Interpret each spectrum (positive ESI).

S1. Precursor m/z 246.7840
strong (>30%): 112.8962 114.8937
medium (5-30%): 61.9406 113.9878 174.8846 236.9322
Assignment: Reads as inorganic or metal-containing ion. Confidence 0.65. Observed at 1314 s. Energy setting: 35.

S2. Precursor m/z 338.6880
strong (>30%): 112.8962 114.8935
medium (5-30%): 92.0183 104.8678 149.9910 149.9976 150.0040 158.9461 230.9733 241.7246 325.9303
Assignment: Reads as inorganic or metal-containing ion. Confidence 0.80. Observed at 1314 s. Energy setting: 35.

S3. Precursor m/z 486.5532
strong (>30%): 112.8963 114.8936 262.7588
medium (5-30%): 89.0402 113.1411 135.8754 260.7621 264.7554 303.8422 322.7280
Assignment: Reads as inorganic or metal-containing ion. Confidence 0.80. Observed at 1316 s. Energy setting: 35.

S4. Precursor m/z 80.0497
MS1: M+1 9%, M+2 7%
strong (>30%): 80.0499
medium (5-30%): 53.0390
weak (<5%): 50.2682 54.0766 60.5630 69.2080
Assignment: The ion is C5H6N+. This scan alone may not settle the call. Confidence 0.97. Observed at 1317 s. Energy setting: 35.
Fragment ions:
m/z 53.0390 C4H5+ loss of HCN
m/z 80.0499 C5H6N+ precursor

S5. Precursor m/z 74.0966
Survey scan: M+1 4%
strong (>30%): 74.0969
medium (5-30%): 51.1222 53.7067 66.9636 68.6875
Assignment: The ion is C4H12N+. This scan alone may not settle the call. Observed at 1317 s. Energy setting: 35.

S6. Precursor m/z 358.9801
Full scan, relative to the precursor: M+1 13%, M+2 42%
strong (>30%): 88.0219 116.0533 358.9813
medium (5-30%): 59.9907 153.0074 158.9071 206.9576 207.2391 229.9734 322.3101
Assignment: Probably not a sample metabolite as such: aluminium adduct ion, AlC15H8O7S+. Confidence 0.62. Observed at 1318 s. Energy setting: 35.

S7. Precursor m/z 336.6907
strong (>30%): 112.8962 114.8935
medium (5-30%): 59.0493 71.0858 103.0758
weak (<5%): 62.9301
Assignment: Reads as inorganic or metal-containing ion. Confidence 0.80. Observed at 1318 s. Energy setting: 35.

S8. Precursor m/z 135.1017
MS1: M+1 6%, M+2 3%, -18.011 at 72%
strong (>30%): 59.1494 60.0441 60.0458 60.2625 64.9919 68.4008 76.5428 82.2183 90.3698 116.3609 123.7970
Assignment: C6H15O3+; most likely C6H14O3 as [M+H]+. No structure assigned. Much of the strong signal is not assigned to this ion. Observed at 1318 s. Energy setting: 35.

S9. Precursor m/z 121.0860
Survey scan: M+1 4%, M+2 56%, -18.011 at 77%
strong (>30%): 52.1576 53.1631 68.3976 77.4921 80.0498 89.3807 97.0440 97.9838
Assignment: C5H13O3+; most likely C5H12O3 as [M+H]+. No structure assigned. Much of the strong signal is not assigned to this ion. Observed at 1319 s. Energy setting: 35.

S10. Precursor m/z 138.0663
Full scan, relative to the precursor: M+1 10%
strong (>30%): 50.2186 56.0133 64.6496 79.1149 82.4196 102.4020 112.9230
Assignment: The ion is C6H8N3O+. Much of the strong signal is not assigned to this ion. Observed at 1319 s. Energy setting: 35.

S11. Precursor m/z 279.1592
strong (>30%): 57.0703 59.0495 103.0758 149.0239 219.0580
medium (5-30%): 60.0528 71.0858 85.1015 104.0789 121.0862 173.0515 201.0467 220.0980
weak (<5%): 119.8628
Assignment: C16H23O4+; most likely C16H22O4 as [M+H]+. No structure assigned. Confidence 0.74. The spectrum may be mixed. Observed at 1319 s. Energy setting: 35.
Ranked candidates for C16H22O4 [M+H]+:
Octyl hydrogen phthalate, CCCCCCCCOC(=O)c1ccccc1C(=O)O 0.16
Dibutyl phthalate, CCCCOC(=O)c1ccccc1C(=O)OCCCC 0.08
Diisobutyl phthalate, CC(C)COC(=O)c1ccccc1C(=O)OCC(C)C 0.07
other 0.69
Fragment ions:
m/z 57.0703 C4H9+
m/z 59.0495 C3H7O+
m/z 71.0858 C5H11+
m/z 85.1015 C6H13+
m/z 103.0758 C5H11O2+
m/z 121.0862 C5H13O3+
m/z 149.0239 C8H5O3+

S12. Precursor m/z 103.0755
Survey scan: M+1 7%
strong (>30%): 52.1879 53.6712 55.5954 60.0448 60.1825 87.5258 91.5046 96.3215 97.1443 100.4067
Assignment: The ion is C5H11O2+. This scan alone may not settle the call. Much of the strong signal is not assigned to this ion. Observed at 1319 s. Energy setting: 35.

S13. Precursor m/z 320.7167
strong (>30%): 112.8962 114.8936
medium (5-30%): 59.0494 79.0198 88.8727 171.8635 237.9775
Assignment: Reads as inorganic or metal-containing ion. This scan alone may not settle the call. Confidence 0.78. Observed at 1320 s. Energy setting: 35.

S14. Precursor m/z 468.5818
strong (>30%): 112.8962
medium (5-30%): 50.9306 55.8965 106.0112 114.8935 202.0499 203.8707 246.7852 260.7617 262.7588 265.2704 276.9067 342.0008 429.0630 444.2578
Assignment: Reads as inorganic or metal-containing ion. Confidence 0.80. Observed at 1321 s. Energy setting: 35.

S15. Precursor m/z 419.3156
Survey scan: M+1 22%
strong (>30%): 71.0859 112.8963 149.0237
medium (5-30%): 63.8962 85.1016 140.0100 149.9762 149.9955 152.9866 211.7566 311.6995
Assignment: The ion is C26H43O4+. This scan alone may not settle the call. Much of the strong signal is not assigned to this ion. Observed at 1321 s. Energy setting: 35.

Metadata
Organism or sample type: Vibrio cholerae
MS platform: Thermo Fusion Orbitrap
Method: hilic pos
Strain: N16961 background
Material: bacterial cells
Run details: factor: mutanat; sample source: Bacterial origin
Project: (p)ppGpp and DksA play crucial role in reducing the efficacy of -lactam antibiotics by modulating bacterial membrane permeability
